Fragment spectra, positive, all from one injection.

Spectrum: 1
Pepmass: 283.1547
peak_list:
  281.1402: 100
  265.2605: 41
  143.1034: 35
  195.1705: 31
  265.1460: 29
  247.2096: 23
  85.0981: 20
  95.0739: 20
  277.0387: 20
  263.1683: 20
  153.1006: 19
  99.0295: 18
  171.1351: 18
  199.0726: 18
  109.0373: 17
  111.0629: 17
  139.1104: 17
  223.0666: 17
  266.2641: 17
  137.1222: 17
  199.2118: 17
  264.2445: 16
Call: Neutral losses: H2O to 265.1460. Observed at 154 s.

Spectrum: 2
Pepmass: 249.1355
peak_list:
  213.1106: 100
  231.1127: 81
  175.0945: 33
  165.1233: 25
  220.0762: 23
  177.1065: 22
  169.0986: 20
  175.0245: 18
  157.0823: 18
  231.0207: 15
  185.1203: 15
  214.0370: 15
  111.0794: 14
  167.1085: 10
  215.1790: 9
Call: Best ion formula, uncertain: C11H21O6+. A better scan would help confirm this. Observed at 156 s.

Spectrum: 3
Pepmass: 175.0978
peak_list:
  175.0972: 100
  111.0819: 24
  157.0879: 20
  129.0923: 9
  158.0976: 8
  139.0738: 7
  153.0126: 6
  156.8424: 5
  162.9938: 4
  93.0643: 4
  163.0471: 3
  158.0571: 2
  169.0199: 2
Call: Composition C8H15O4+; not identified further. A better scan would help confirm this. Observed at 157 s.

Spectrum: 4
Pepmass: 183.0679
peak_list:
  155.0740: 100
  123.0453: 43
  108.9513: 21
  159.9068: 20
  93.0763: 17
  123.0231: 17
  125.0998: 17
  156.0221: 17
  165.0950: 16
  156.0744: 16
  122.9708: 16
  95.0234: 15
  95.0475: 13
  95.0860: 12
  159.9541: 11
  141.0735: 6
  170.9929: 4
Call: Neutral losses: CO to 155.0740. Low-mass fragments fit 95.0860 C7H11+. Observed at 157 s.

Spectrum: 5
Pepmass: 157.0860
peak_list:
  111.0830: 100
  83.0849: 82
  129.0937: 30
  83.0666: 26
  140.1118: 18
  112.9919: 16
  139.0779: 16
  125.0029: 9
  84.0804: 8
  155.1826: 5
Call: Neutral losses: C2H2O3 to 83.0849. Low-mass fragments fit 84.0804 C5H10N+, 83.0849 C6H11+. Observed at 157 s.

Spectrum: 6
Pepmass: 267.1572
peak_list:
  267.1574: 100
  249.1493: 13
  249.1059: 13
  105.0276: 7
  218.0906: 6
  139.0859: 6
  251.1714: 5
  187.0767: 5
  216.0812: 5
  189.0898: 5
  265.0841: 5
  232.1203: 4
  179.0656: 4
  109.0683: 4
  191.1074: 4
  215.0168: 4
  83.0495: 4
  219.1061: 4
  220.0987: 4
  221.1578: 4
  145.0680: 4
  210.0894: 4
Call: Best ion formula, uncertain: C15H23O4+. Observed at 161 s.

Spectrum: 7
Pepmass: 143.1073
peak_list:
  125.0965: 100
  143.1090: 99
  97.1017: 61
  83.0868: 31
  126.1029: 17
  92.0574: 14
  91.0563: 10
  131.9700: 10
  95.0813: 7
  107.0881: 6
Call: Formula candidates: C8H15O2+, score 0.89. The first would be C8H14O2 as [M+H]+. Assuming C8H15O2+: peaks explained: 125.0965 C8H13O+, 97.1017 C7H13+, 83.0868 C6H11+. Neutral losses: H2O to 125.0965, CH2O2 to 97.1017, C2H4O2 to 83.0868. Observed at 161 s.

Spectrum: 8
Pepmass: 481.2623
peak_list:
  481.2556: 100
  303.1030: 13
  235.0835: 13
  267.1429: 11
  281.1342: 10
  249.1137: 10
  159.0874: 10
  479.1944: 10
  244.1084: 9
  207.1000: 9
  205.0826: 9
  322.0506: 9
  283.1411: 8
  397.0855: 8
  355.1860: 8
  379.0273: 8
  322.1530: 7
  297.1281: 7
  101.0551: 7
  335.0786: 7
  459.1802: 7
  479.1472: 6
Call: Best ion formula, uncertain: C20H42NaO11+. This ion alone may not settle the call. Observed at 161 s.

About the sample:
Source given for the study: environmental samples
MS platform: maXis
Treatment: cadaver decomposition
Material: soil swab near human cadaver
Setting: temperate forest facility
Method: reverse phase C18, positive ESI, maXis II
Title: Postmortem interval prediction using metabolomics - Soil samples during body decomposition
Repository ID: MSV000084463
